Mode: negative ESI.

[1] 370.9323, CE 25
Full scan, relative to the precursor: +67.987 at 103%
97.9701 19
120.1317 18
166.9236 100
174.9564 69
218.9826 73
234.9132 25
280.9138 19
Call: Likely inorganic or metal-containing ion. Estimated probability 0.65. Retention 68 s.

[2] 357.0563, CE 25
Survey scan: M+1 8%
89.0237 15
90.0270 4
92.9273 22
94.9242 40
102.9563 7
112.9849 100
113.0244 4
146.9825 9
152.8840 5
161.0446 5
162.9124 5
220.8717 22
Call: Likely inorganic or metal-containing ion. Estimated probability 0.80. Retention 51 s.

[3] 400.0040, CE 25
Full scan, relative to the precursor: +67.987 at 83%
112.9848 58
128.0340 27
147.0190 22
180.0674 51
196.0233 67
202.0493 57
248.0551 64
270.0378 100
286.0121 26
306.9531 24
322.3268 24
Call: Unknown. Retention 53 s.

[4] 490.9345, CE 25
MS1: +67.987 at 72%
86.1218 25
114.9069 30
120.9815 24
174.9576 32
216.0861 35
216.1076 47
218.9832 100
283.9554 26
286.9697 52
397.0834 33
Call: Likely inorganic or metal-containing ion. Estimated probability 0.65. Retention 74 s.

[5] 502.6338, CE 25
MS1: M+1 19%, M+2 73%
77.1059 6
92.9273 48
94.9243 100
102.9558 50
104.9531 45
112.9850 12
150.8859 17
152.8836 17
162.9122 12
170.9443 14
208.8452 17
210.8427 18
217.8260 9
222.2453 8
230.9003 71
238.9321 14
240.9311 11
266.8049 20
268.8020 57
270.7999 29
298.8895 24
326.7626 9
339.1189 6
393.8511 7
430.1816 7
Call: Likely inorganic or metal-containing ion. Estimated probability 0.80. Retention 50 s.

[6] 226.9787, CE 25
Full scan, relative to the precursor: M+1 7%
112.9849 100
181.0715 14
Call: Likely inorganic or metal-containing ion. Estimated probability 0.80. Retention 49 s.

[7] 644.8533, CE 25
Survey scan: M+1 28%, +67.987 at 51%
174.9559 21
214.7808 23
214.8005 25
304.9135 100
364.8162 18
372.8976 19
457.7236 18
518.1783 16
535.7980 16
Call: Likely inorganic or metal-containing ion. Estimated probability 0.65. Retention 75 s.

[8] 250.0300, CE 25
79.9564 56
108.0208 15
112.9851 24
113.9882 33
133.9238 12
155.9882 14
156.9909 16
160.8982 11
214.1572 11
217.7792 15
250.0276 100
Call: Likely inorganic or metal-containing ion. Estimated probability 0.65. Retention 58 s.

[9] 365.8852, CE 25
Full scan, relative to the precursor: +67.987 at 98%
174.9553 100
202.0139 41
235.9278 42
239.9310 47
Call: Likely inorganic or metal-containing ion. Estimated probability 0.65. Retention 76 s.

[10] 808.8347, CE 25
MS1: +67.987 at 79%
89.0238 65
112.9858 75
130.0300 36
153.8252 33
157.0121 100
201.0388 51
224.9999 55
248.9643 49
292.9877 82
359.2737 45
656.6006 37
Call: Likely salt cluster ion: C12H12O24Na10K-. This scan alone may not settle the call. Estimated probability 0.81. Retention 56 s.

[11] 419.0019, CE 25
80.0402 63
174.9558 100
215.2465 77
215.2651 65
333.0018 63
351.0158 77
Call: Likely inorganic or metal-containing ion. This scan alone may not settle the call. Estimated probability 0.78. The spectrum may be mixed. Retention 76 s.

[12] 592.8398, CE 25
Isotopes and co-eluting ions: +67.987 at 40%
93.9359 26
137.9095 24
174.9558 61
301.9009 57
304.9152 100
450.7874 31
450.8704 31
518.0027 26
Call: Likely inorganic or metal-containing ion. Estimated probability 0.65. Retention 70 s.

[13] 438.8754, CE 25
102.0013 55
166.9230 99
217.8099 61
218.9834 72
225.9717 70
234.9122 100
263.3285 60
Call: Likely inorganic or metal-containing ion. Estimated probability 0.65. Retention 76 s.

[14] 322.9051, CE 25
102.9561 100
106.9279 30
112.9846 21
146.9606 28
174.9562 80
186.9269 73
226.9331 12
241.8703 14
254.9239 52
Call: Likely inorganic or metal-containing ion. Estimated probability 0.80. The spectrum may be mixed. Retention 76 s.

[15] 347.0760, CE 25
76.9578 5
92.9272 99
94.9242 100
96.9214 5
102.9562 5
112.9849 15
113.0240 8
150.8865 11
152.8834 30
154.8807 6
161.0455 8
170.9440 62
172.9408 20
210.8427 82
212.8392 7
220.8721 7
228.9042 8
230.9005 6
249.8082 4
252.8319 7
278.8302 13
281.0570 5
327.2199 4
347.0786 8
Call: Likely inorganic or metal-containing ion. Estimated probability 0.80. Retention 49 s.

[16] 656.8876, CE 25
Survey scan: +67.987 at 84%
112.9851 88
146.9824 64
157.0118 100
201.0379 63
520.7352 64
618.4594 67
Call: Likely inorganic or metal-containing ion. This scan alone may not settle the call. Estimated probability 0.78. Retention 59 s.

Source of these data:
Organism or sample type: Homo sapiens
MS platform: ABI Sciex 6600 TripleTOF
Preparation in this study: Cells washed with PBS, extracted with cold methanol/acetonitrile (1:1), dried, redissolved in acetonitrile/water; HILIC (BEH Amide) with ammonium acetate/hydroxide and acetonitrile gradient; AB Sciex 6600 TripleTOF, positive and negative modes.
Material: Cultured cells
Strain: PLC/PRF/5 (PLC) hepatocellular carcinoma cell line
Genotype: wild type
Run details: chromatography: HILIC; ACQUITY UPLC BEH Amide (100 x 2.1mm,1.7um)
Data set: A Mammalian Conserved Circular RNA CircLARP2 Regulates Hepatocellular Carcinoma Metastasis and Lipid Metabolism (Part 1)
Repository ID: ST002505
